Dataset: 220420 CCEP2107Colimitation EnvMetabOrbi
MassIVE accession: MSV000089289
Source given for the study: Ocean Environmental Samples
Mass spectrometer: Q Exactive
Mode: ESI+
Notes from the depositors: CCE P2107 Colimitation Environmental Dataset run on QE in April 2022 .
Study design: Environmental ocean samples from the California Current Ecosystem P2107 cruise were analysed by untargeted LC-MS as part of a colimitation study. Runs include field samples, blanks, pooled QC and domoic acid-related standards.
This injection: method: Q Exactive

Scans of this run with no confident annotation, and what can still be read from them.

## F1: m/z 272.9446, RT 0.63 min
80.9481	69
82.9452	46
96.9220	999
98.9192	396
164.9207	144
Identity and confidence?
Likely inorganic or metal-containing ion.

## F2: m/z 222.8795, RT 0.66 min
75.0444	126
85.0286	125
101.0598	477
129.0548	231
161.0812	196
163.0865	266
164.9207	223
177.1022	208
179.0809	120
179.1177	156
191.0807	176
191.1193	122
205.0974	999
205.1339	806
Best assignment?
Unknown.

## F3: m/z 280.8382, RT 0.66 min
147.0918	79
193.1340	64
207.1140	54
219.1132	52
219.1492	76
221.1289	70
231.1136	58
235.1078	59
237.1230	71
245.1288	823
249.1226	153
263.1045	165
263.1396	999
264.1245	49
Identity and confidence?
Likely inorganic or metal-containing ion. A better scan would help confirm this.

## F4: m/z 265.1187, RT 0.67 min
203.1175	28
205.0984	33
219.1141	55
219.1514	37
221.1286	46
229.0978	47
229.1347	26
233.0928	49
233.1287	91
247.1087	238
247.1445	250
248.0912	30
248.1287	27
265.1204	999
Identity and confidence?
Losses from the precursor: H2O to 247.1087, CH4O to 233.0928, 2 H2O to 229.0978, CH2O2 to 219.1141.

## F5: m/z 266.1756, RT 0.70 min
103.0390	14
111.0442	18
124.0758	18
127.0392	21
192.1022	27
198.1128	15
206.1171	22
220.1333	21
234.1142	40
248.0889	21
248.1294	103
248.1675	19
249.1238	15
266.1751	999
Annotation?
Ion formula probably C15H24NO3+.

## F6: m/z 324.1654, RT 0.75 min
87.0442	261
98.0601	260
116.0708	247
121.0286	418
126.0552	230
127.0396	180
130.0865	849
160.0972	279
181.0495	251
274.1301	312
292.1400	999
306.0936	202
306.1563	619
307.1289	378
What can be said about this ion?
Likely formula C13H25NO8 ([M+H]+, ion C13H26NO8+).
Peak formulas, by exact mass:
- m/z 87.0442 C4H7O2+
- m/z 98.0601 C5H8NO+
- m/z 116.0708 C5H10NO2+
- m/z 121.0286 C7H5O2+
- m/z 126.0552 C6H8NO2+
- m/z 127.0396 C6H7O3+
- m/z 130.0865 C6H12NO2+
- m/z 160.0972 C7H14NO3+
- m/z 292.1400 C12H22NO7+ (loss of CH4O)

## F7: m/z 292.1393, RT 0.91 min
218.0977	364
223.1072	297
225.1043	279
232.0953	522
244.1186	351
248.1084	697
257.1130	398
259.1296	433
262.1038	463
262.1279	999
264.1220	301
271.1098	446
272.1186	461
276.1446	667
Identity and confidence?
The ion is C12H22NO7+. A better scan would help confirm this.

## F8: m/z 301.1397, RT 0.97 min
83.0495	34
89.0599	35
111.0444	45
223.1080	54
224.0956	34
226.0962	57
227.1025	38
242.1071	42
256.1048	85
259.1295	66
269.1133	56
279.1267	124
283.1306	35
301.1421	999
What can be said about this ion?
Losses from the precursor: CH4O to 269.1133, C2H2O to 259.1295. Small ions: 111.0444 C6H7O2+, 89.0599 C4H9O2+, 83.0495 C5H7O+.
